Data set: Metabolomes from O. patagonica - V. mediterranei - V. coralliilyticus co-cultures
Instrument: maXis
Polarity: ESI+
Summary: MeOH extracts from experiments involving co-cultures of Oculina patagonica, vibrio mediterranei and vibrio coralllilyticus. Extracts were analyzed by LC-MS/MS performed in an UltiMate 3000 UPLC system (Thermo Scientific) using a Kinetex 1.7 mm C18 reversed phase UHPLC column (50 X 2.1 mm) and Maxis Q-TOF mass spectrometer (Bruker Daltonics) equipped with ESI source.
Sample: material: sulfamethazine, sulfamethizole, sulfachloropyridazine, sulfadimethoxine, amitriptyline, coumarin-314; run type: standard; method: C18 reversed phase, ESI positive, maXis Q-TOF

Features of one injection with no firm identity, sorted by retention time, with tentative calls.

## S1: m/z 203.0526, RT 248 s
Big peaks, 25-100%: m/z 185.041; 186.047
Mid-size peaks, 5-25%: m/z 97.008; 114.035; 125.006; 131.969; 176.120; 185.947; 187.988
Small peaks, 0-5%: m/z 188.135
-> Composition C12H11OS+; not identified further. This scan alone may not settle the call. Some main peaks are unassigned, so the spectrum may be mixed.

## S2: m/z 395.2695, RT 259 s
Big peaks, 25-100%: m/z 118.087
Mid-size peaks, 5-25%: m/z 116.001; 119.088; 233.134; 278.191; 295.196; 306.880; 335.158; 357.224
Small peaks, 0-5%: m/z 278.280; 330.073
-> Fragments with one fitting formula: 118.087 C5H12NO2+. Formula candidates: C25H35N2O2+ (55% of fragment height). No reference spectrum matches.

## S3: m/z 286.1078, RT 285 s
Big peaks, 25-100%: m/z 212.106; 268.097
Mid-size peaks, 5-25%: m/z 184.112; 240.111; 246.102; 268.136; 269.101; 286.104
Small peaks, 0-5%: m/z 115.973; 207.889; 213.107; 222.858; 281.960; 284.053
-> Losses from the precursor: H2O to 268.097, C2H2O3 to 212.106. Formula candidates: C16H16NO4+ (44% of fragment height). If right, neutral C16H15NO4, [M+H]+. If C16H16NO4+: assigned ions: 268.097 C16H14NO3+, 212.106 C14H14NO+, 184.112 C13H14N+. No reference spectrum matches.

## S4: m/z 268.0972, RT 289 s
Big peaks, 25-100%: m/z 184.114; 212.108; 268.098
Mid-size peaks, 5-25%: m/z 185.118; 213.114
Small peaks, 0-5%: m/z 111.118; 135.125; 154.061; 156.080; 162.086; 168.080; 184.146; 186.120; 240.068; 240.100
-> Composition C16H14NO3+; not identified further. Another ion of the same compound would help confirm this.

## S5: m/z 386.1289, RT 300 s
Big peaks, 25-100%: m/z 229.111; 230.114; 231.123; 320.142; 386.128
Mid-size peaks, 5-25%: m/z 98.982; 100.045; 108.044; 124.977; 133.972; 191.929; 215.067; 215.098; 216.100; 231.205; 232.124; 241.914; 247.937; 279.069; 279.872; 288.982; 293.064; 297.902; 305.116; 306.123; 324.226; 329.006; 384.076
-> C18H20N5O3S+; most likely C18H19N5O3S as [M+H]+. No structure assigned.

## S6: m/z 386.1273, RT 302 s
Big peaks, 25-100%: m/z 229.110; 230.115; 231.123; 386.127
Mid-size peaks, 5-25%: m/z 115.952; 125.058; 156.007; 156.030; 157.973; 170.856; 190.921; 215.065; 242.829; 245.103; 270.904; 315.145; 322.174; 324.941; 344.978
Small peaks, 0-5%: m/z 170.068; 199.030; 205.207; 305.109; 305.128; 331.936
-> C18H20N5O3S+; most likely C18H19N5O3S as [M+H]+. No structure assigned. Estimated probability 0.86.
Chance of each structure for C18H19N5O3S [M+H]+: Nc1ccc(S(=O)(=O)Nc2nc3ccccc3nc2N2CCOCC2)cc1: 26%; something else: 74%
Peak assignments: 170.068: C5H8N5O2+; 215.065: C12H11N2S+; 231.123: C12H15N4O+; 245.103: C12H13N4O2+; 315.145: C16H19N4O3+; 386.127: precursor

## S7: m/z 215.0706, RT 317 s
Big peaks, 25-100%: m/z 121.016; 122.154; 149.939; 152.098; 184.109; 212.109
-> Tentative composition C13H11O3+. Some main peaks are unassigned, so the spectrum may be mixed.

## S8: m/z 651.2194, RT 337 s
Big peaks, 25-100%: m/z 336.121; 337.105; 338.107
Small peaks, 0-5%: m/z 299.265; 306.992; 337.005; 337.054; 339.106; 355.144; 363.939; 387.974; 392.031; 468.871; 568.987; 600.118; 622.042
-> [2M+Na]+ of C18H18O5, probably Diethylene glycol dibenzoate, O=C(OCCOCCOC(=O)c1ccccc1)c1ccccc1. Another ion of the same compound would help confirm this. Estimated probability 0.75.

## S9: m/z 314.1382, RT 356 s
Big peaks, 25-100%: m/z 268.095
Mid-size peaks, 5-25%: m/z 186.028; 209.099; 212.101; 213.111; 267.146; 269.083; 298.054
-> Tentatively Coumarin 314, CCOC(=O)c1cc2cc3c4c(c2oc1=O)CCCN4CCC3 (C18H19NO4, [M+H]+). Estimated probability 0.69.
Chance of each structure for C18H19NO4 [M+H]+: Coumarin 314, CCOC(=O)c1cc2cc3c4c(c2oc1=O)CCCN4CCC3: 69%; something else: 31%
Peak assignments: 268.095: C16H14NO3+; 269.083: C16H13O4+

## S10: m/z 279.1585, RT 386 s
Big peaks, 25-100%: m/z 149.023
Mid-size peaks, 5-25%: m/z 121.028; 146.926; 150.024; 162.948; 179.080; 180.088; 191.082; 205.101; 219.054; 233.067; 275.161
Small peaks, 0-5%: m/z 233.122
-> C16H23O4+; most likely C16H22O4 as [M+H]+. No structure assigned. Likely class: Benzene and substituted derivatives. Estimated probability 0.88.
Chance of each structure for C16H22O4 [M+H]+: Dibutyl phthalate, CCCCOC(=O)c1ccccc1C(=O)OCCCC: 30%; Diisobutyl phthalate, CC(C)COC(=O)c1ccccc1C(=O)OCC(C)C: 5%; something else: 65%
Peak assignments: 121.028: C7H5O2+; 149.023: C8H5O3+

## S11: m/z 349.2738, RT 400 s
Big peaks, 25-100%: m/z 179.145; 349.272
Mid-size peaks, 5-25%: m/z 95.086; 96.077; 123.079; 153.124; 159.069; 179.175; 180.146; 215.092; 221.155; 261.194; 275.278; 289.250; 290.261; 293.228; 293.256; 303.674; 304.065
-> Tentative composition C22H37O3+. Estimated probability 0.81.
Chance of each structure for C22H36O3 [M+H]+: 12,15-Epoxy-13,14-dimethyleicosa-10,12,14-trienoic acid, CCCCCc1oc(C=CCCCCCCCCC(=O)O)c(C)c1C: 17%; CCC1C2CC(C(=O)OC(C)(CC)C3CCC(=O)CC3)C(C2)C1CC: 10%; CCC(C)(OC(=O)C1CC2CC1C(C(C)C)C2C)C1CCC(=O)CC1: 6%; something else: 67%
Peak assignments: 95.086: C7H11+; 179.145: C12H19O+; 221.155: C14H21O2+; 349.272: precursor

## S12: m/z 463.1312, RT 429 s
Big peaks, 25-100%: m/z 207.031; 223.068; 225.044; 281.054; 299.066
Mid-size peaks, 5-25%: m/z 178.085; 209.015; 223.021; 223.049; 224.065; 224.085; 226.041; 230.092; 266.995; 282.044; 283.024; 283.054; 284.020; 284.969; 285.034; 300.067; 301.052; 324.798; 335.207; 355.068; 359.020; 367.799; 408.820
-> Formula: undetermined. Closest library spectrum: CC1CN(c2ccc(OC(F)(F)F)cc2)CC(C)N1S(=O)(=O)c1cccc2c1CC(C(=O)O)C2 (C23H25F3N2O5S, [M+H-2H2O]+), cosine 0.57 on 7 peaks; too weak to name it.

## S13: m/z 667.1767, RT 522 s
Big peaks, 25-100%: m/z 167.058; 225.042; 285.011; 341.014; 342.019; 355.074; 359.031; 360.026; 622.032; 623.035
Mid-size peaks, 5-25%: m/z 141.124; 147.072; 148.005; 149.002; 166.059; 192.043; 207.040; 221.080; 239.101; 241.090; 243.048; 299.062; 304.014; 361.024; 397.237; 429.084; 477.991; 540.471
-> Likely siloxane background ion. This scan alone may not settle the call. Estimated probability 0.93.

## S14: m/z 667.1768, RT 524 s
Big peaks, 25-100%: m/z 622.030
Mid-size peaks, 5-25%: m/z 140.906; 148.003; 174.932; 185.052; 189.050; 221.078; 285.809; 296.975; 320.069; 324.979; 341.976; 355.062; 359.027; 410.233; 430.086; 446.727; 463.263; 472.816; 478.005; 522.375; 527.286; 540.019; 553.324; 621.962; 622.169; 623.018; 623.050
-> Likely siloxane background ion. This scan alone may not settle the call. Estimated probability 0.93.

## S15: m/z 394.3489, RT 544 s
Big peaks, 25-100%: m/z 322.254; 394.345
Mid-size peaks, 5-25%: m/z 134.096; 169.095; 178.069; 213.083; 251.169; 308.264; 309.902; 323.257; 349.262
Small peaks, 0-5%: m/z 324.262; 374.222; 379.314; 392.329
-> Tentatively DODPA, CC(C)(C)CC(C)(C)c1ccc(Nc2ccc(C(C)(C)CC(C)(C)C)cc2)cc1 or a related isomer (C28H43N, [M+H]+).

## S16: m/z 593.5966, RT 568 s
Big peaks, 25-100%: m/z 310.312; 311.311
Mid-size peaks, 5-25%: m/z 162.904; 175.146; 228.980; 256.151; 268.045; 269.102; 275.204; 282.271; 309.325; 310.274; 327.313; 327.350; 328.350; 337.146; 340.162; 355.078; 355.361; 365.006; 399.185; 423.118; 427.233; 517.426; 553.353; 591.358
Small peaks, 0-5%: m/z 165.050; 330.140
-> C38H77N2O2+; most likely C38H76N2O2 as [M+H]+. No structure assigned. Likely class: Fatty Acyls. Estimated probability 0.75.
Chance of each structure for C38H76N2O2 [M+H]+: CCCCCCCCCCCCCCCCCC(=O)NCCNC(=O)CCCCCCCCCCCCCCCCC: 38%; CC(C)CCCCCCCCCCCCCCC(=O)NCCNC(=O)CCCCCCCCCCCCCCC(C)C: 10%; something else: 52%
Peak assignments: 175.146: C8H19N2O2+; 309.325: C20H41N2+; 310.274: C19H36NO2+; 310.312: C20H40NO+

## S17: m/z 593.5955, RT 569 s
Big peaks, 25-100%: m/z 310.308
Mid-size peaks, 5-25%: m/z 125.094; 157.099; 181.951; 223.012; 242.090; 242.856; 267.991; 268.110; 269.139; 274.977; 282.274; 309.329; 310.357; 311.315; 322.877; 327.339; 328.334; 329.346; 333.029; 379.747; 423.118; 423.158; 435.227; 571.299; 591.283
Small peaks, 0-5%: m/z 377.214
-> C38H77N2O2+; most likely C38H76N2O2 as [M+H]+. No structure assigned.

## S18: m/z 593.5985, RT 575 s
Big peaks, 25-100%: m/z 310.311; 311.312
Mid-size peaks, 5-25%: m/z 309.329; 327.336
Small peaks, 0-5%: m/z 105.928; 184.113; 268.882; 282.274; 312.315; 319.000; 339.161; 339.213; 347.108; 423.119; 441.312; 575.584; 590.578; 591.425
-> Likely CCCCCCCCCCCCCCCCCC(=O)NCCNC(=O)CCCCCCCCCCCCCCCCC or a close isomer (C38H76N2O2, [M+H]+). Likely class: Fatty Acyls. Estimated probability 0.74.
Chance of each structure for C38H76N2O2 [M+H]+: CCCCCCCCCCCCCCCCCC(=O)NCCNC(=O)CCCCCCCCCCCCCCCCC: 74%; something else: 26%
Peak assignments: 309.329: C20H41N2+; 310.311: C20H40NO+; 327.336: C20H43N2O+

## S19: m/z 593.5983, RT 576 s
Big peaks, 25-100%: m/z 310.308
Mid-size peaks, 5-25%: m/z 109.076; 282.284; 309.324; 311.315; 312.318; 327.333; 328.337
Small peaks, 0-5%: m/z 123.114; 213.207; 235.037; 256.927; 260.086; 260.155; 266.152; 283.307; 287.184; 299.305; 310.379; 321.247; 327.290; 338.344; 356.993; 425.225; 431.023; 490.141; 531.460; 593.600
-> C38H77N2O2+; most likely C38H76N2O2 as [M+H]+. No structure assigned. This scan alone may not settle the call. Estimated probability 0.73.
Chance of each structure for C38H76N2O2 [M+H]+: CCCCCCCCCCCCCCCCCC(=O)NCCNC(=O)CCCCCCCCCCCCCCCCC: 36%; CC(C)CCCCCCCCCCCCCCC(=O)NCCNC(=O)CCCCCCCCCCCCCCC(C)C: 5%; something else: 59%
Peak assignments: 109.076: C6H9N2+; 310.308: C20H40NO+; 593.600: precursor
